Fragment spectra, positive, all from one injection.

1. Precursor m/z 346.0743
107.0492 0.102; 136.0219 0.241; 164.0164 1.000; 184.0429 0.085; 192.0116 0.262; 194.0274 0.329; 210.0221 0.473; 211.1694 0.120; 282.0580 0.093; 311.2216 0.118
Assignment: [M+H]+ of C17H15NO5S; best candidate, uncertain: O=C(O)CN1C(=O)C(O)C(c2ccc(O)cc2)Sc2ccccc21. Likely class: Benzothiazepines. (p = 0.65). It comes off at 212 s.
Fragment ions: 282.0580: C16H12NO2S+ (CH2O2 + H2O lost) | 210.0221: C9H8NO3S+ | 194.0274: C9H8NO2S+ | 192.0116: C9H6NO2S+ | 184.0429: C8H10NO2S+ | 164.0164: C8H6NOS+ | 136.0219: C7H6NS+ | 107.0492: C7H7O+
Structure candidates for C17H15NO5S [M+H]+, most likely first: O=C(O)CN1C(=O)C(O)C(c2ccc(O)cc2)Sc2ccccc21: 65% | not listed: 35%

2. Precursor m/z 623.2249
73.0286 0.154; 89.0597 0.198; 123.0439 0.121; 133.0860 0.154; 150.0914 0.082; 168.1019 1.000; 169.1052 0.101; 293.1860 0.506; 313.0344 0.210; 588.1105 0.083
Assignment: Fragments with one fitting formula: 168.1019 C9H14NO2+, 150.0914 C9H12NO+, 133.0860 C6H13O3+, 123.0439 C7H7O2+, 89.0597 C4H9O2+, 73.0286 C3H5O2+. It comes off at 230 s.

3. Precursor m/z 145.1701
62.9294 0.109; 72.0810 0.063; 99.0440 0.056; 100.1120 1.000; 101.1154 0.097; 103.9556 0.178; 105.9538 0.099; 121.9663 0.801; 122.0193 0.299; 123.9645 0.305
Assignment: Ion C8H21N2+, likely [M+H]+ of C8H20N2; structure open. Much of the strong signal is not assigned to this ion. It comes off at 256 s.

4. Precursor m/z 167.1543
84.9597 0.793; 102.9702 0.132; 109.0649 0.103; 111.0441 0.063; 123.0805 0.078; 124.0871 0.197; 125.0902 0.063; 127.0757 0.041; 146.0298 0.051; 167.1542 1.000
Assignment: Tentative composition C10H19N2+. This spectrum alone may not be enough to confirm it. Much of the strong signal is not assigned to this ion. It comes off at 381 s.

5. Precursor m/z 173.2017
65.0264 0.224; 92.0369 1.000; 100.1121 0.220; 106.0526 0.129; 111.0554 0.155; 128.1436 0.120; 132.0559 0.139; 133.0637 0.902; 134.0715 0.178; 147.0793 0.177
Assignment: Tentative composition C10H25N2+. It comes off at 448 s.
